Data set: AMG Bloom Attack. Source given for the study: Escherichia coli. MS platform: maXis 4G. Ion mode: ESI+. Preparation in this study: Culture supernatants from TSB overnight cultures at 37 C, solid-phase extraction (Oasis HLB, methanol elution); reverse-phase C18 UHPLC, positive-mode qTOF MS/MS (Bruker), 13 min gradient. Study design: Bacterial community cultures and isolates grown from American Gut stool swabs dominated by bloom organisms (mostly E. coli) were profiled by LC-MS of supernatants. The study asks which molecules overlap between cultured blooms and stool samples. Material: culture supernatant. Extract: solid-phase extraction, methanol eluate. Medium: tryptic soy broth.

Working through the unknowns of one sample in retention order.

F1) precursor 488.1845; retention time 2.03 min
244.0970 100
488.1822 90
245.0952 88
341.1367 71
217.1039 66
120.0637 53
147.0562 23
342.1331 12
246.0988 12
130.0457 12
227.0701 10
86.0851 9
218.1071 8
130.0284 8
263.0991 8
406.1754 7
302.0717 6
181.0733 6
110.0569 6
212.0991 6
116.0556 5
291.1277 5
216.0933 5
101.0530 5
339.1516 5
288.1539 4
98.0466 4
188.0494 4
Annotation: Small ions: 120.0637 C4H10NO3+. Candidate ion formulas, none certain: C24H30N3O6S+ 0.09. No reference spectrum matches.

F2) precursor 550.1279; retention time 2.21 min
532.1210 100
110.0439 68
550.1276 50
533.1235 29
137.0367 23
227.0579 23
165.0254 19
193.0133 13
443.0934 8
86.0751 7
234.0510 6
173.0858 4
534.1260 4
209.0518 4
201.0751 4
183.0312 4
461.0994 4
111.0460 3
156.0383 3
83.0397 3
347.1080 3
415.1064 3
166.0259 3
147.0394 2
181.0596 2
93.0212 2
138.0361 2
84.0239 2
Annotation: No formula scored well. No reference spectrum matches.

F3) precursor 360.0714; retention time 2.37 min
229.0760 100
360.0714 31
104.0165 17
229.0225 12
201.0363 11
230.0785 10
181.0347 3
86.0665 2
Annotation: Candidate ion formulas, none certain: C14H18NO8S+ 0.15. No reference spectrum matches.

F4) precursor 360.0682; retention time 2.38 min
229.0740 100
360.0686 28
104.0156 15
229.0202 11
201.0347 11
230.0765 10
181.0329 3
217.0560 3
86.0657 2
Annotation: Candidate ion formulas, none certain: C13H18N3O5S2+ 0.21. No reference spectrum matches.

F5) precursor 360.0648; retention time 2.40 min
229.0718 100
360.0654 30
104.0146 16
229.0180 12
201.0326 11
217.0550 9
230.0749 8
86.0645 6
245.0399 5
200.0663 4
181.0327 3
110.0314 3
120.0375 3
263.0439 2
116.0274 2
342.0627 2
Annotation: Candidate ion formulas, none certain: C16H14N3O5S+ 0.44. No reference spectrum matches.

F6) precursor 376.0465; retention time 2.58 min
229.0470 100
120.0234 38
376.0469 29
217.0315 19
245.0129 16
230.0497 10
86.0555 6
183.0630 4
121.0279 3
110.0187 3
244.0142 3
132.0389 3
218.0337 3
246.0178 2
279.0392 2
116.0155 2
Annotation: Candidate ion formulas, none certain: C15H15NNaO7S+ 0.14. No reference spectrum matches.

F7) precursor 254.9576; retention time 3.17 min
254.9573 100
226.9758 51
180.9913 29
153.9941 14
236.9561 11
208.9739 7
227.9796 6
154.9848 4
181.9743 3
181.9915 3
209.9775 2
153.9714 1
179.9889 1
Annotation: Reads as inorganic or metal-containing ion. (p = 0.80)

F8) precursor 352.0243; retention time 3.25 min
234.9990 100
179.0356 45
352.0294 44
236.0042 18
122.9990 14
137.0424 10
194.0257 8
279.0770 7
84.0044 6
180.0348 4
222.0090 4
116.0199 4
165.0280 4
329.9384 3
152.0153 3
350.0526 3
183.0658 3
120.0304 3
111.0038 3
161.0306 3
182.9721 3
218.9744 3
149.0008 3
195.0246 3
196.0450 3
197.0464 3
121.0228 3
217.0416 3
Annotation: Candidate ion formulas, none certain: C13H10N3O7S+ 0.46. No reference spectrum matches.

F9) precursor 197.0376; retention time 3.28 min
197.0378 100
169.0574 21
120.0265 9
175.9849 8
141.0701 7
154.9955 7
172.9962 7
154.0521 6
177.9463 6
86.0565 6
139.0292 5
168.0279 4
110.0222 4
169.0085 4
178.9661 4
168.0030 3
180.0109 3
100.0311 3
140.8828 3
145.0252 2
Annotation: Neutral losses: NH3 to 180.0109. No formula scored well. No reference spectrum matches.

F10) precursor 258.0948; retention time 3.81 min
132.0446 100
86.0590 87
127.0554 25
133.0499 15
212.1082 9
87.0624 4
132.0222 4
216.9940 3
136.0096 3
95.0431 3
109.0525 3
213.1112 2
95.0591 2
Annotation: Small ions: 86.0590 C4H8NO+. Candidate ion formulas, none certain: C11H16NO6+ 0.15. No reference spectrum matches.

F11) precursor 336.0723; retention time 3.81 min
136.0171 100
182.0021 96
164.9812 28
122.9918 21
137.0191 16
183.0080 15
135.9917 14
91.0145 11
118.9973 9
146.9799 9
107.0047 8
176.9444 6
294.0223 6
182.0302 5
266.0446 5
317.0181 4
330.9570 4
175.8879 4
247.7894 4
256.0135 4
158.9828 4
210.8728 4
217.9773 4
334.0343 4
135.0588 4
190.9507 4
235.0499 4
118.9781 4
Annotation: Candidate ion formulas, none certain: C10H19NNaO8S+ 0.10. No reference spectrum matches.

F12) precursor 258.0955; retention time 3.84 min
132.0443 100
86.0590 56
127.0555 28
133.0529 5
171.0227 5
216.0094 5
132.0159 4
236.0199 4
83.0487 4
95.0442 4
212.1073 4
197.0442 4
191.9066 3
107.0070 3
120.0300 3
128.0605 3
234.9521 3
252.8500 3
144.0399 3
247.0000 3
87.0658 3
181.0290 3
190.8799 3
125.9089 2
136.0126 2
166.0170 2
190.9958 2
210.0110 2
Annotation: Candidate ion formulas, none certain: C15H16NOS+ 0.75; C11H16NO6+ 0.19. Top candidate: [M+H]+ of C15H15NOS. If C15H16NOS+: peaks explained: 132.0443 C8H6NO+, 127.0555 C10H7+, 86.0590 C4H8NO+. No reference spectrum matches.

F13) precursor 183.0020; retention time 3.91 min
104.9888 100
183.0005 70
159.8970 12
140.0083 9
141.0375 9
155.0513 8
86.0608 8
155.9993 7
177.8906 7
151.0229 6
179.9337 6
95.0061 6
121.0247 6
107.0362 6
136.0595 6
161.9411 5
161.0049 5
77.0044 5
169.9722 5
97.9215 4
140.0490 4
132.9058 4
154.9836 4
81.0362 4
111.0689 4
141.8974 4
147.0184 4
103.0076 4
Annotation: Reads as inorganic or metal-containing ion. A better scan would help confirm this. (p = 0.78)

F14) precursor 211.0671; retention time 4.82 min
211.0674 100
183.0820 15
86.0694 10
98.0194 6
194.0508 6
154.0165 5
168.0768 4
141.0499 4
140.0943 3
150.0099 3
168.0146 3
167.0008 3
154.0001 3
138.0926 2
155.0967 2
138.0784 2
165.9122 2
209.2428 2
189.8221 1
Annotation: Small ions: 138.0926 C8H12NO+. No formula scored well. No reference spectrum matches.

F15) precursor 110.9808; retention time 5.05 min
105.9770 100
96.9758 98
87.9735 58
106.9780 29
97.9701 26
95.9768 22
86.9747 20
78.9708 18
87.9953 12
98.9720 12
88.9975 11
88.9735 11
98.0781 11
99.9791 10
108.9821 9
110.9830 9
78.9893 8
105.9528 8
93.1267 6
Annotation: Reads as inorganic or metal-containing ion. (p = 0.80)

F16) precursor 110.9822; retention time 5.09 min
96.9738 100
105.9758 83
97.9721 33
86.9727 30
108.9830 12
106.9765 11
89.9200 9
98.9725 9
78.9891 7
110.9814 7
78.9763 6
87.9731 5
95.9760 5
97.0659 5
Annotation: Reads as inorganic or metal-containing ion. (p = 0.80)

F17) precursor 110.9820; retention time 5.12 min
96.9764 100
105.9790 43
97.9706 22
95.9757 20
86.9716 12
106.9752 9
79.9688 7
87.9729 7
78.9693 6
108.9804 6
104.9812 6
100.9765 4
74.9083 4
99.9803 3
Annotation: Reads as inorganic or metal-containing ion. (p = 0.80)

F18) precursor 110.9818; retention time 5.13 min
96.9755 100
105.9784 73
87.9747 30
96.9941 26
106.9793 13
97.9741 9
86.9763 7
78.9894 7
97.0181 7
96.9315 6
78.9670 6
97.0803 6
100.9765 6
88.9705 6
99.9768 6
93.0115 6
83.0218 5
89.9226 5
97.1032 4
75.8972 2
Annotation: Reads as inorganic or metal-containing ion. (p = 0.80)

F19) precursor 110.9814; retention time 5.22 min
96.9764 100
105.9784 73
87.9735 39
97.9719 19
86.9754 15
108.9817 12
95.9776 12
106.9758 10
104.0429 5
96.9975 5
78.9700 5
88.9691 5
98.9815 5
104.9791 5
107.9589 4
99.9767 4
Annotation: Reads as inorganic or metal-containing ion. (p = 0.80)
